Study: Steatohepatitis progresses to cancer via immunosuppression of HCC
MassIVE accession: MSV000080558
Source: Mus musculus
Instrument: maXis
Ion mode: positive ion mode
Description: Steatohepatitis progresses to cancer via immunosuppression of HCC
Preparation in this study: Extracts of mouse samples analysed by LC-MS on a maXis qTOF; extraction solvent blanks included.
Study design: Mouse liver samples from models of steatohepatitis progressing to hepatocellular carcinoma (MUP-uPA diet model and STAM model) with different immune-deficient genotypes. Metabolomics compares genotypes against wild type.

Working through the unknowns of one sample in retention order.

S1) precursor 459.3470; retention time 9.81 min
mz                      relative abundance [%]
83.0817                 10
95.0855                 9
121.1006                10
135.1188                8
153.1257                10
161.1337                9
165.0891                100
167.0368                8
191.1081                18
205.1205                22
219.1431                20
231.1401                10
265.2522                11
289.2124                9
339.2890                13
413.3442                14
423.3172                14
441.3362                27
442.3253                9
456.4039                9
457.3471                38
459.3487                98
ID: Tentative composition C29H47O4+.

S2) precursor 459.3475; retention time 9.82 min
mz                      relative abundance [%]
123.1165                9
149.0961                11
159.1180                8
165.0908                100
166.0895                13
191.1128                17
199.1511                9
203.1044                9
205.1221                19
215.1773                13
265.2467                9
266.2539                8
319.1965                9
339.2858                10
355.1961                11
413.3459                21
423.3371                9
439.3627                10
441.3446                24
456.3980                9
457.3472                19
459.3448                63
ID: Tentative composition C29H47O4+. Class: Prenol lipids.
Fragment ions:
123.1165 C9H15+
149.0961 C10H13O+
165.0908 C10H13O2+
205.1221 C13H17O2+
459.3448 C29H47O4+ precursor

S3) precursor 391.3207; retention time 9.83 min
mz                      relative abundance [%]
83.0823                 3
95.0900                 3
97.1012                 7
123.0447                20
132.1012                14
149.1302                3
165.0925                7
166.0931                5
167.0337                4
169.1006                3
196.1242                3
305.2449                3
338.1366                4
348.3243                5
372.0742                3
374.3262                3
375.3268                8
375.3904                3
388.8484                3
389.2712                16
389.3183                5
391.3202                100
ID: Tentative composition C25H43O3+.

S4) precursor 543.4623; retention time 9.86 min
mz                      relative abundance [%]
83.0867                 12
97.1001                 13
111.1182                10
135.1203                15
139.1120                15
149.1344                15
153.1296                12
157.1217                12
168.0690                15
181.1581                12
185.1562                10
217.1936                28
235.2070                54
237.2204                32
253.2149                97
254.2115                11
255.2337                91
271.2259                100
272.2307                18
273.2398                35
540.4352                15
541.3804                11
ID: Tentative composition C32H63O6+. A better scan would help confirm this.

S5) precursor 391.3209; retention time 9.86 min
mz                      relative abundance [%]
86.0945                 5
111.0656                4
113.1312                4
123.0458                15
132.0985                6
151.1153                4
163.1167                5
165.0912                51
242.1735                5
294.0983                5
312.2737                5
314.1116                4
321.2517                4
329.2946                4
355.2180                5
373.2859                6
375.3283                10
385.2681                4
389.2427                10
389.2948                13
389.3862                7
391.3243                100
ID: Low-mass fragments fit 165.0912 C10H13O2+. No formula scored well. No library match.

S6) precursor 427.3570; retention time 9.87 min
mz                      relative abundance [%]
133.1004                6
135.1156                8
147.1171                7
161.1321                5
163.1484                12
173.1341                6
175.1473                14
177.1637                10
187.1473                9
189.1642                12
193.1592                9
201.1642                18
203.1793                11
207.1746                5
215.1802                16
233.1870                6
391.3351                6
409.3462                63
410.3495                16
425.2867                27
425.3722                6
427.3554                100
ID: C29H47O2+; most likely C29H46O2 as [M+H]+. No structure assigned.
Fragment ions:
133.1004 C10H13+
147.1171 C11H15+
161.1321 C12H17+
163.1484 C12H19+
175.1473 C13H19+
177.1637 C13H21+
187.1473 C14H19+
189.1642 C14H21+
193.1592 C13H21O+
201.1642 C15H21+
203.1793 C15H23+
207.1746 C14H23O+
215.1802 C16H23+
391.3351 C29H43+ (loss of 2 H2O)
409.3462 C29H45O+ (loss of H2O)
427.3554 C29H47O2+ precursor

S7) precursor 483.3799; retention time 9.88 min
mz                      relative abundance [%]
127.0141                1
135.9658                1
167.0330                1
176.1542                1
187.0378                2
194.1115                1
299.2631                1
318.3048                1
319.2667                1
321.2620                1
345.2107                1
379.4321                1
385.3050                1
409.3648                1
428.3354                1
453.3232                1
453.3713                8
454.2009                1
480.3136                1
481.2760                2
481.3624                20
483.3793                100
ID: Tentative composition C30H52NaO3+. A better scan would help confirm this.

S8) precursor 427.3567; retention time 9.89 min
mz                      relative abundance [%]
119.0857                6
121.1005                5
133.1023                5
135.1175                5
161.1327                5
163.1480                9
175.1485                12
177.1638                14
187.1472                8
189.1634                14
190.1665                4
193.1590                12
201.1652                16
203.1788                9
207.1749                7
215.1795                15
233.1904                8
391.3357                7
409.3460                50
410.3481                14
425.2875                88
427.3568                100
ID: Ion formula C29H47O2+; adduct and structure open.
Ranked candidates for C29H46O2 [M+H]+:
6% C=C(C)C1CCC2(C=O)CCC3(C)C(CCC4C5(C)CCC(O)C(C)C5CCC43C)C12
5% CC1(C)CCC2(O)CCC3(C)C(=CCC4C5(C)CCC(=O)C(C)(C)C5CCC43C)C2C1
89% not listed
Fragment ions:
119.0857 C9H11+
121.1005 C9H13+
135.1175 C10H15+
161.1327 C12H17+
163.1480 C12H19+
175.1485 C13H19+
177.1638 C13H21+
187.1472 C14H19+
189.1634 C14H21+
193.1590 C13H21O+
203.1788 C15H23+
207.1749 C14H23O+
215.1795 C16H23+
233.1904 C16H25O+
391.3357 C29H43+ (loss of 2 H2O)
409.3460 C29H45O+ (loss of H2O)
427.3568 C29H47O2+ precursor
